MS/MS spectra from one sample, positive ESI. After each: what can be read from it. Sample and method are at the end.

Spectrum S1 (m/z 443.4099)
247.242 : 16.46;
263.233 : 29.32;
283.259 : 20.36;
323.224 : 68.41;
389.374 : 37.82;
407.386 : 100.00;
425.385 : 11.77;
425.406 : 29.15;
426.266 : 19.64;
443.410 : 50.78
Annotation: Composition C27H55O4+; not identified further. A better scan would help confirm this. It comes off at 3.0 min.

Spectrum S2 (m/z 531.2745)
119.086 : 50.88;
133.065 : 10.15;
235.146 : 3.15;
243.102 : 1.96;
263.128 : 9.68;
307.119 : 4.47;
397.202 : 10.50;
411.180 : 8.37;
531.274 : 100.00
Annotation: Fragments with one fitting formula: 119.086 C9H11+. Formula candidates: C28H44NaO6S+ (97% of fragment height). It comes off at 3.0 min.

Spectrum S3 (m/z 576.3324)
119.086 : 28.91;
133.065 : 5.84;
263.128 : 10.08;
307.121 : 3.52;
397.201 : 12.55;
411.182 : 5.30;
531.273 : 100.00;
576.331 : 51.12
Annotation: Fragments with one fitting formula: 119.086 C9H11+. Formula candidates: C35H46NO6+ (93% of fragment height). It comes off at 3.0 min.

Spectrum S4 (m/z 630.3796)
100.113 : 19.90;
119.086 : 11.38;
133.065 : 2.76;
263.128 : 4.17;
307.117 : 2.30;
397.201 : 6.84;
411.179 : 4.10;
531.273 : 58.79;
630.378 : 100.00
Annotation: Fragments with one fitting formula: 119.086 C9H11+, 100.113 C6H14N+. Formula candidates: C39H52NO6+ (93% of fragment height). It comes off at 3.0 min.

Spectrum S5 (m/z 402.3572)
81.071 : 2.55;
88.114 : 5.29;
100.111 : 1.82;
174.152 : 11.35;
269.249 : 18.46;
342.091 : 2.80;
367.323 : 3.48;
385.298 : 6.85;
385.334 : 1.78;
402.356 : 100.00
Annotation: Best ion formula, uncertain: C23H48NO4+. A better scan would help confirm this. It comes off at 3.1 min.

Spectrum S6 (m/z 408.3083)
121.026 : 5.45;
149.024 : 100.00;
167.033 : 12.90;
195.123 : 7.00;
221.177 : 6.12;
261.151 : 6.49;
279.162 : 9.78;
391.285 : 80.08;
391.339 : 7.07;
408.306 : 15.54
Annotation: Likely formula C24H38O4 ([M+NH4]+, ion C24H42NO4+). Class: Benzene and substituted derivatives. Confidence 0.85. It comes off at 3.1 min.
Structure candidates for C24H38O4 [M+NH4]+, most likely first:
- Bis(2-ethylhexyl) terephthalate, CCCCC(CC)COC(=O)c1ccc(C(=O)OCC(CC)CCCC)cc1, p=0.30
- bis(2-ethylhexyl) benzene-1,3-dicarboxylate, CCCCC(CC)COC(=O)c1cccc(C(=O)OCC(CC)CCCC)c1, p=0.09
- dioctyl benzene-1,4-dicarboxylate, CCCCCCCCOC(=O)c1ccc(C(=O)OCCCCCCCC)cc1, p=0.06
- bis(6-methylheptyl) benzene-1,3-dicarboxylate, CC(C)CCCCCOC(=O)c1cccc(C(=O)OCCCCCC(C)C)c1, p=0.04
- dioctyl benzene-1,3-dicarboxylate, CCCCCCCCOC(=O)c1cccc(C(=O)OCCCCCCCC)c1, p=0.04
- something else, p=0.47
Peaks:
- m/z 149.024 C8H5O3+
- m/z 167.033 C8H7O4+
- m/z 391.285 C24H39O4+ (NH3 lost)

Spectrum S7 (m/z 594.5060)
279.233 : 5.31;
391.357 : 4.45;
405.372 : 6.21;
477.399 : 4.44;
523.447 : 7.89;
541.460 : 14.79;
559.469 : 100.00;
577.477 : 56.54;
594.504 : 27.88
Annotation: Best ion formula, uncertain: C36H68NO5+. This ion alone may not settle the call. It comes off at 3.1 min.

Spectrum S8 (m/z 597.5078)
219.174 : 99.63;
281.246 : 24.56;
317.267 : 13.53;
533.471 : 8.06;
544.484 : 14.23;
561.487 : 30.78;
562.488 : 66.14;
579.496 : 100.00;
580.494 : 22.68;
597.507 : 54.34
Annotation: Best ion formula, uncertain: C36H69O6+. This spectrum alone may not be enough to confirm it. Confidence 0.52. It comes off at 3.1 min.
Peaks:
- m/z 219.174 C15H23O+
- m/z 317.267 C18H37O4+
- m/z 544.484 C36H64O3+•
- m/z 561.487 C36H65O4+ (2 H2O lost)
- m/z 579.496 C36H67O5+ (H2O lost)
- m/z 597.507 precursor

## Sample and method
Source: Homo sapiens
Method: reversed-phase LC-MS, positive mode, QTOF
Clinical group: healthy control
Material: plasma
Treatment: rest
Project: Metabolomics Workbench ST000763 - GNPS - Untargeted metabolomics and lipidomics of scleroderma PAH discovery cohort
